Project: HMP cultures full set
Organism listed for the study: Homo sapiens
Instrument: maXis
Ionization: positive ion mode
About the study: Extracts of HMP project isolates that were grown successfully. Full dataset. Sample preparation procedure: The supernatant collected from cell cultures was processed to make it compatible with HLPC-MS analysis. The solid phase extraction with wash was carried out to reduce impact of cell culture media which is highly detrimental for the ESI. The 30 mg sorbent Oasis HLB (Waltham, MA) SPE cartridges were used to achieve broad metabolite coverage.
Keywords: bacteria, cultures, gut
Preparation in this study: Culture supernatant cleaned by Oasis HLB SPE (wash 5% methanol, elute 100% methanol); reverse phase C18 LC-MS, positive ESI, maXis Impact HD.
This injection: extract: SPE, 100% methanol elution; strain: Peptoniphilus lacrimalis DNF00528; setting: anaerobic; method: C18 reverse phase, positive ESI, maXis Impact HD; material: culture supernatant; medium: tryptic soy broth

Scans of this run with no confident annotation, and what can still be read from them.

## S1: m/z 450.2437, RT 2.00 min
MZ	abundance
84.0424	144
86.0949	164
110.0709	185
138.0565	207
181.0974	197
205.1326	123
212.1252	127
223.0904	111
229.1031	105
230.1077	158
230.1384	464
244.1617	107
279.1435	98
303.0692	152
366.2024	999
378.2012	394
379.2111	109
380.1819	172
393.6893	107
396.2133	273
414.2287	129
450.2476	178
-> Precursor loses 3 H2O to 396.2133. Fragments with one fitting formula: 86.0949 C5H12N+. Commonly read as 86.0949 (leucine or isoleucine immonium), though other structures fit. Formula: undetermined. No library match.

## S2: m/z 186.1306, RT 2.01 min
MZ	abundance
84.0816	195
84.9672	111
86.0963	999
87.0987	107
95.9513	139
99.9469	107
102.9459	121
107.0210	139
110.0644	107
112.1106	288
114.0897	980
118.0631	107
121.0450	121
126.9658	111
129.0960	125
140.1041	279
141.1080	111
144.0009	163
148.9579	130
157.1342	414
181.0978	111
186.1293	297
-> Fragments with one fitting formula: 112.1106 C7H14N+, 86.0963 C5H12N+, 84.0816 C5H10N+. Commonly read as 86.0963 (leucine or isoleucine immonium), 84.0816 (lysine or pipecolate immonium), though other structures fit. Formula: undetermined. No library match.

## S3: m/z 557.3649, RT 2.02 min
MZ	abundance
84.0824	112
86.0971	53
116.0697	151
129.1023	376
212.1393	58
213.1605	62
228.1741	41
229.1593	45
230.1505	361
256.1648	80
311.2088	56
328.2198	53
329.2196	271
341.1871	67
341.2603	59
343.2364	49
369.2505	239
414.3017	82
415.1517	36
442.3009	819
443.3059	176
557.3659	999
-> Tentatively CCC(C)C(NC(=O)C(NC(=O)C(CCCCN)NC(=O)C(N)C(C)O)C(C)C)C(=O)N1CCCC1C(=O)O or a related isomer (C26H48N6O7, [M+H]+).
Peak formulas, by exact mass: 557.3659 C26H49N6O7+ precursor; 442.3009 C21H40N5O5+ loss of C5H9NO2; 256.1648 C12H22N3O3+; 229.1593 C16H21O+; 228.1741 C16H22N+; 213.1605 C11H21N2O2+; 212.1393 C10H18N3O2+; 129.1023 C6H13N2O+; 116.0697 C5H10NO2+; 86.0971 C5H12N+
Chance of each structure for C26H48N6O7 [M+H]+: CCC(C)C(NC(=O)C(NC(=O)C(CCCCN)NC(=O)C(N)C(C)O)C(C)C)C(=O)N1CCCC1C(=O)O: 16%; not listed: 84%

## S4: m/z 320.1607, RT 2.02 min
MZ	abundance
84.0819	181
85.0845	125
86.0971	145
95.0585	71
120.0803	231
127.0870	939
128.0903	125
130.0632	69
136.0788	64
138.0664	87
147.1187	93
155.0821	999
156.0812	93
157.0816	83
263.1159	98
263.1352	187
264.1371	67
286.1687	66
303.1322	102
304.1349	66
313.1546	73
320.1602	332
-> C16H22N3O4+; most likely C16H21N3O4 as [M+H]+. No structure assigned.
Peak formulas, by exact mass: 320.1602 C16H22N3O4+ precursor; 303.1322 C16H19N2O4+ loss of NH3; 156.0812 C11H10N+ loss of C5H12N2O4; 155.0821 C7H11N2O2+ loss of C9H11NO2; 138.0664 C6H8N3O+ loss of C10H14O3; 127.0870 C6H11N2O+ loss of C10H11NO3; 120.0803 C8H10N+; 86.0971 C5H12N+
Chance of each structure for C16H21N3O4 [M+H]+: Gly-Pro-Phe, NCC(=O)N1CCCC1C(=O)NC(Cc1ccccc1)C(=O)O: 14%; NC(=O)C1CCN(C(=O)NC(Cc2ccccc2)C(=O)O)CC1: 4%; not listed: 82%

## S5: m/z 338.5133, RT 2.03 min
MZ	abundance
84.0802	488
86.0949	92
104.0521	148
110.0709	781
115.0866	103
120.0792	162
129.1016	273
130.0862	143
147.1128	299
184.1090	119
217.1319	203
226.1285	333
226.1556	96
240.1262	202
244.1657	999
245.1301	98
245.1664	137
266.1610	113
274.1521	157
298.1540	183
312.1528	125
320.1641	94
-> Fragments with one fitting formula: 115.0866 C5H11N2O+, 84.0802 C5H10N+. Commonly read as 84.0802 (lysine or pipecolate immonium), though other structures fit. Formula: undetermined. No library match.

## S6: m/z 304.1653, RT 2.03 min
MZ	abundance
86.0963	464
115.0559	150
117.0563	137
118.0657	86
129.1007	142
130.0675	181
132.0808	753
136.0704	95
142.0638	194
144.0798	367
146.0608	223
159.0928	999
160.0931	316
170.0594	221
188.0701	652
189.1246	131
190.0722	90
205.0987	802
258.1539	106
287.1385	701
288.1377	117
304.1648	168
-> Composition C16H22N3O3+; not identified further. Likely class: Carboxylic acids and derivatives.
Peak formulas, by exact mass: 304.1648 C16H22N3O3+ precursor; 287.1385 C16H19N2O3+ loss of NH3; 189.1246 C11H15N3+•; 188.0701 C11H10NO2+ loss of C5H12N2O; 170.0594 C11H8NO+ loss of C5H14N2O2; 146.0608 C9H8NO+ loss of C7H14N2O2; 144.0798 C10H10N+ loss of C6H12N2O3; 142.0638 C10H8N+ loss of C6H14N2O3; 136.0704 C3H10N3O3+ loss of C13H12; 132.0808 C9H10N+ loss of C7H12N2O3; 129.1007 C6H13N2O+ loss of C10H9NO2; 118.0657 C8H8N+ loss of C8H14N2O3; 117.0563 C8H7N+•; 86.0963 C5H12N+

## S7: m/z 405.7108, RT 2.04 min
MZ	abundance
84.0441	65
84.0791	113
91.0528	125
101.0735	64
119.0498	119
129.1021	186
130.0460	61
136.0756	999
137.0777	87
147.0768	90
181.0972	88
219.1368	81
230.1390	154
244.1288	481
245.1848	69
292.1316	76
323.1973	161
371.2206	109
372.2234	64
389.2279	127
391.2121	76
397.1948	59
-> Fragments with one fitting formula: 84.0441 C4H6NO+. Formula: undetermined. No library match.

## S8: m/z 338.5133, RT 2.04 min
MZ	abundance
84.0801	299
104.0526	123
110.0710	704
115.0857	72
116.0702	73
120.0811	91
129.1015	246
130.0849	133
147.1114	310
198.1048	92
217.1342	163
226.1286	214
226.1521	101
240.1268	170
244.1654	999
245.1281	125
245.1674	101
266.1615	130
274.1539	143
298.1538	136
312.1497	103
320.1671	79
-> Fragments with one fitting formula: 120.0811 C8H10N+, 116.0702 C5H10NO2+, 115.0857 C5H11N2O+, 84.0801 C5H10N+. Commonly read as 84.0801 (lysine or pipecolate immonium), though other structures fit. Formula: undetermined. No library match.

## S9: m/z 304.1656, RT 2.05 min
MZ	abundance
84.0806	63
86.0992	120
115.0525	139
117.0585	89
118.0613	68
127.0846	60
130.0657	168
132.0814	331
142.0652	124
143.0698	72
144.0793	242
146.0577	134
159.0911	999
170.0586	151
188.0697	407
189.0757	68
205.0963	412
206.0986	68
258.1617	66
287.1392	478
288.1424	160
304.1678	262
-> Tentatively tryptophylvaline, CC(C)C(NC(=O)C(N)Cc1c[nH]c2ccccc12)C(=O)O or a related isomer (C16H21N3O3, [M+H]+). Likely class: Carboxylic acids and derivatives.
Peak formulas, by exact mass: 304.1678 C16H22N3O3+ precursor; 287.1392 C16H19N2O3+ loss of NH3; 205.0963 C11H13N2O2+ loss of C5H9NO; 188.0697 C11H10NO2+ loss of C5H12N2O; 170.0586 C11H8NO+ loss of C5H14N2O2; 159.0911 C10H11N2+ loss of C6H11NO3; 144.0793 C10H10N+ loss of C6H12N2O3; 143.0698 C7H11O3+ loss of C9H11N3; 142.0652 C10H8N+ loss of C6H14N2O3; 132.0814 C9H10N+ loss of C7H12N2O3; 130.0657 C9H8N+ loss of C7H14N2O3; 118.0613 C3H8N3O2+ loss of C13H14O; 84.0806 C5H10N+
Chance of each structure for C16H21N3O3 [M+H]+: tryptophylvaline, CC(C)C(NC(=O)C(N)Cc1c[nH]c2ccccc12)C(=O)O: 56%; Val-trp, CC(C)C(N)C(=O)NC(Cc1c[nH]c2ccccc12)C(=O)O: 11%; not listed: 33%

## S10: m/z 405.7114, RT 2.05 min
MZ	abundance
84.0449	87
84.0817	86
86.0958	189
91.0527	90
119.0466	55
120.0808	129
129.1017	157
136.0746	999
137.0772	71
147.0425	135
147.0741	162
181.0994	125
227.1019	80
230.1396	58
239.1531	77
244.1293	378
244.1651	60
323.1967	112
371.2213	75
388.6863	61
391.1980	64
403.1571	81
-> Fragments with one fitting formula: 120.0808 C8H10N+, 86.0958 C5H12N+, 84.0817 C5H10N+, 84.0449 C4H6NO+. Commonly read as 86.0958 (leucine or isoleucine immonium), though other structures fit. Formula: undetermined. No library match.

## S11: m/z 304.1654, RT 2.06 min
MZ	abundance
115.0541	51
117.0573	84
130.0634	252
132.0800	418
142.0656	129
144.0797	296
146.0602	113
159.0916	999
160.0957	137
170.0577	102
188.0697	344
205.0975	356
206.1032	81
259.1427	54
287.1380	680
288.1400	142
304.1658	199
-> Tentatively tryptophylvaline, CC(C)C(NC(=O)C(N)Cc1c[nH]c2ccccc12)C(=O)O or a related isomer (C16H21N3O3, [M+H]+). Likely class: Carboxylic acids and derivatives.
Peak formulas, by exact mass: 304.1658 C16H22N3O3+ precursor; 287.1380 C16H19N2O3+ loss of NH3; 259.1427 C15H19N2O2+ loss of CH3NO; 205.0975 C11H13N2O2+ loss of C5H9NO; 188.0697 C11H10NO2+ loss of C5H12N2O; 159.0916 C10H11N2+ loss of C6H11NO3; 146.0602 C9H8NO+ loss of C7H14N2O2; 144.0797 C10H10N+ loss of C6H12N2O3; 142.0656 C10H8N+ loss of C6H14N2O3; 132.0800 C9H10N+ loss of C7H12N2O3; 115.0541 C9H7+ loss of C7H15N3O3
Chance of each structure for C16H21N3O3 [M+H]+: tryptophylvaline, CC(C)C(NC(=O)C(N)Cc1c[nH]c2ccccc12)C(=O)O: 56%; Val-trp, CC(C)C(N)C(=O)NC(Cc1c[nH]c2ccccc12)C(=O)O: 11%; not listed: 33%

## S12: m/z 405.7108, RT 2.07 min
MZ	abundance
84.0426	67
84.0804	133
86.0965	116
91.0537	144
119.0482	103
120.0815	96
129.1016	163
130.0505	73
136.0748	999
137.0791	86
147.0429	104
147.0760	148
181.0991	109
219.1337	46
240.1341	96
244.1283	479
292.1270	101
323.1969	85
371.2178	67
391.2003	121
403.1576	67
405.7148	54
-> Fragments with one fitting formula: 120.0815 C8H10N+, 91.0537 C7H7+, 86.0965 C5H12N+, 84.0804 C5H10N+. Formula: undetermined. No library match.

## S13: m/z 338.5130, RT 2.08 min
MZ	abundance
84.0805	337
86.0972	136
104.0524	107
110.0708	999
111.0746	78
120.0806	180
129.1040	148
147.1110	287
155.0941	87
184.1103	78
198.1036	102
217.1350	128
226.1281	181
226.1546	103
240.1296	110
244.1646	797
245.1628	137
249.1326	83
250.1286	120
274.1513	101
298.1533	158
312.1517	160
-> Fragments with one fitting formula: 120.0806 C8H10N+, 86.0972 C5H12N+, 84.0805 C5H10N+. Commonly read as 120.0806 (phenylalanine immonium), 84.0805 (lysine or pipecolate immonium), though other structures fit. Formula: undetermined. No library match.

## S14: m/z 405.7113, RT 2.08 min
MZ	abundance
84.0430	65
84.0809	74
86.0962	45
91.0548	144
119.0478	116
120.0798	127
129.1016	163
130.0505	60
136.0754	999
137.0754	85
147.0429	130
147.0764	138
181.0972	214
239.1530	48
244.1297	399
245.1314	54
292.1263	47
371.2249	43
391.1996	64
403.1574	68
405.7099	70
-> Fragments with one fitting formula: 91.0548 C7H7+, 84.0809 C5H10N+. Formula: undetermined. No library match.

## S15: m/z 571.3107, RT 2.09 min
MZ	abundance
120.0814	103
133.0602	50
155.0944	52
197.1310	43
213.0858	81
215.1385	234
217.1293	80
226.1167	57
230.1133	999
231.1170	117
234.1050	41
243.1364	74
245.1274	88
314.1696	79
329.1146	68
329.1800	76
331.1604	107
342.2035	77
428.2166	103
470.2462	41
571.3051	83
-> Tentatively CCC(C)C(NC(=O)C(N)CCC(=O)O)C(=O)NC(C(=O)N1CCCC1C(=O)NC(CC(N)=O)C(=O)O)C(C)C or a related isomer (C25H42N6O9, [M+H]+).
Peak formulas, by exact mass: 571.3051 C25H43N6O9+ precursor; 470.2462 C22H36N3O8+ loss of C3H7N3O; 428.2166 C23H30N3O5+ loss of C2H13N3O4; 331.1604 C13H23N4O6+; 314.1696 C14H24N3O5+; 245.1274 C14H17N2O2+; 230.1133 C9H16N3O4+; 217.1293 C8H17N4O3+; 215.1385 C10H19N2O3+; 213.0858 C9H13N2O4+; 197.1310 C15H17+; 133.0602 C4H9N2O3+; 120.0814 C8H10N+
Chance of each structure for C25H42N6O9 [M+H]+: CCC(C)C(NC(=O)C(N)CCC(=O)O)C(=O)NC(C(=O)N1CCCC1C(=O)NC(CC(N)=O)C(=O)O)C(C)C: 13%; not listed: 87%

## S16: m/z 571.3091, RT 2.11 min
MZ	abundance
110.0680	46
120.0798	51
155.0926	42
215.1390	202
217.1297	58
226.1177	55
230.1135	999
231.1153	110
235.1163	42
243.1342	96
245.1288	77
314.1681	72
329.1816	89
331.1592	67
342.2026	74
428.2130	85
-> Tentatively CCC(C)C(NC(=O)C(N)CCC(=O)O)C(=O)NC(C(=O)N1CCCC1C(=O)NC(CC(N)=O)C(=O)O)C(C)C or a related isomer (C25H42N6O9, [M+H]+).
Peak formulas, by exact mass: 428.2130 C18H30N5O7+ loss of C7H13NO2; 342.2026 C16H28N3O5+; 331.1592 C13H23N4O6+; 245.1288 C14H17N2O2+; 235.1163 C10H19O6+; 230.1135 C9H16N3O4+; 226.1177 C10H16N3O3+; 217.1297 C8H17N4O3+; 215.1390 C10H19N2O3+; 155.0926 C6H11N4O+; 120.0798 C8H10N+
Chance of each structure for C25H42N6O9 [M+H]+: CCC(C)C(NC(=O)C(N)CCC(=O)O)C(=O)NC(C(=O)N1CCCC1C(=O)NC(CC(N)=O)C(=O)O)C(C)C: 13%; not listed: 87%

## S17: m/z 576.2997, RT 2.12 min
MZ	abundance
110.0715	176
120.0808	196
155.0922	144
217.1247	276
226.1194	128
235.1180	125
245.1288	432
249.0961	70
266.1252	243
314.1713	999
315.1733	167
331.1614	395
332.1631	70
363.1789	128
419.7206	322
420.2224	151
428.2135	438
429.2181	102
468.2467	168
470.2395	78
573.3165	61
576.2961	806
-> Ion formula probably C28H42N5O8+. This scan alone may not settle the call.
Peak formulas, by exact mass: 576.2961 C28H42N5O8+ precursor; 470.2395 C24H32N5O5+ loss of C4H10O3; 420.2224 C20H30N5O5+ loss of C8H12O3; 363.1789 C20H27O6+; 331.1614 C13H23N4O6+; 314.1713 C14H24N3O5+; 245.1288 C14H17N2O2+; 155.0922 C6H11N4O+; 120.0808 C8H10N+; 110.0715 C5H8N3+

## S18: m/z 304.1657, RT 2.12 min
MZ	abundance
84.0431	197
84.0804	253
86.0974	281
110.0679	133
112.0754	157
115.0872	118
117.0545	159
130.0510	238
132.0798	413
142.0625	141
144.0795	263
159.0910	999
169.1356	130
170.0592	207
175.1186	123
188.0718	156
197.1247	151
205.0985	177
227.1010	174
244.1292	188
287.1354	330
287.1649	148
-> C16H22N3O3+; most likely C16H21N3O3 as [M+H]+. No structure assigned. Likely class: Carboxylic acids and derivatives.
Peak formulas, by exact mass: 170.0592 C11H8NO+ loss of C5H14N2O2; 159.0910 C10H11N2+ loss of C6H11NO3; 144.0795 C10H10N+ loss of C6H12N2O3; 132.0798 C9H10N+ loss of C7H12N2O3; 130.0510 C8H6N2+•; 117.0545 C5H9O3+ loss of C11H13N3; 115.0872 C5H11N2O+ loss of C11H11NO2; 112.0754 C6H10NO+ loss of C10H12N2O2; 86.0974 C5H12N+; 84.0804 C5H10N+; 84.0431 C4H6NO+
Chance of each structure for C16H21N3O3 [M+H]+: tryptophylvaline, CC(C)C(NC(=O)C(N)Cc1c[nH]c2ccccc12)C(=O)O: 21%; Val-trp, CC(C)C(N)C(=O)NC(Cc1c[nH]c2ccccc12)C(=O)O: 5%; 2-(2-aminopentanoylamino)-3-(1H-indol-3-yl)propanoic acid, CCCC(N)C(=O)NC(Cc1c[nH]c2ccccc12)C(=O)O: 4%; COC(=O)C(C)(C)NC(=O)C(N)Cc1c[nH]c2ccccc12 (in silico): 3%; CCCC(NC(=O)C(N)Cc1c[nH]c2ccccc12)C(=O)O (in silico): 3%; not listed: 64%

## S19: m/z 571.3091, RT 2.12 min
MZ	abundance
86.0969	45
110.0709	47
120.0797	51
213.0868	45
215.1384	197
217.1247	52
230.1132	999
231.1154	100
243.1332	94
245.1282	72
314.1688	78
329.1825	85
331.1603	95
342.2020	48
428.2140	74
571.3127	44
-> Tentatively CCC(C)C(NC(=O)C(N)CCC(=O)O)C(=O)NC(C(=O)N1CCCC1C(=O)NC(CC(N)=O)C(=O)O)C(C)C or a related isomer (C25H42N6O9, [M+H]+).
Peak formulas, by exact mass: 571.3127 C25H43N6O9+ precursor; 342.2020 C16H28N3O5+; 331.1603 C13H23N4O6+; 245.1282 C14H17N2O2+; 230.1132 C9H16N3O4+; 215.1384 C10H19N2O3+; 120.0797 C8H10N+; 110.0709 C5H8N3+; 86.0969 C5H12N+
Chance of each structure for C25H42N6O9 [M+H]+: CCC(C)C(NC(=O)C(N)CCC(=O)O)C(=O)NC(C(=O)N1CCCC1C(=O)NC(CC(N)=O)C(=O)O)C(C)C: 13%; not listed: 87%

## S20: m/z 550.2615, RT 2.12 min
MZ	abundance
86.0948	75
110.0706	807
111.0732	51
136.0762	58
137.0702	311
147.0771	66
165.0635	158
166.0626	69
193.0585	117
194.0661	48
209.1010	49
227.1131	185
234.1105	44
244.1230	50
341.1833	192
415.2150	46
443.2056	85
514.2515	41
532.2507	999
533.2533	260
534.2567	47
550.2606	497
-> Precursor loses H2O to 532.2507. Fragments with one fitting formula: 136.0762 C8H10NO+. Formula: undetermined. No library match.

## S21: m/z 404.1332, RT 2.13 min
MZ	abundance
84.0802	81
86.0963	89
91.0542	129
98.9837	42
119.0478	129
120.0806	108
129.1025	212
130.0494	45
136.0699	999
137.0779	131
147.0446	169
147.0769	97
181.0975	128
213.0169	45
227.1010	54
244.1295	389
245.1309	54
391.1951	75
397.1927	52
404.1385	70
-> Composition C14H23N5O7P+; not identified further. This scan alone may not settle the call.

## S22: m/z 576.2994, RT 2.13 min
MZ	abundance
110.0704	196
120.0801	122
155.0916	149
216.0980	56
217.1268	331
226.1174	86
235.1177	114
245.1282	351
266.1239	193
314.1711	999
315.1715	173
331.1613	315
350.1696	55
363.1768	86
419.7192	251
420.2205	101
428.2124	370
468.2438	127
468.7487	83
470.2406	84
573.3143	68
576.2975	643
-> Ion formula probably C28H42N5O8+. This scan alone may not settle the call.
Peak formulas, by exact mass: 576.2975 C28H42N5O8+ precursor; 470.2406 C24H32N5O5+ loss of C4H10O3; 468.2438 C21H34N5O7+ loss of C7H8O; 428.2124 C18H30N5O7+ loss of C10H12O; 350.1696 C17H24N3O5+; 331.1613 C13H23N4O6+; 314.1711 C14H24N3O5+; 245.1282 C14H17N2O2+; 226.1174 C10H16N3O3+; 216.0980 C8H14N3O4+; 155.0916 C6H11N4O+; 120.0801 C8H10N+; 110.0704 C5H8N3+
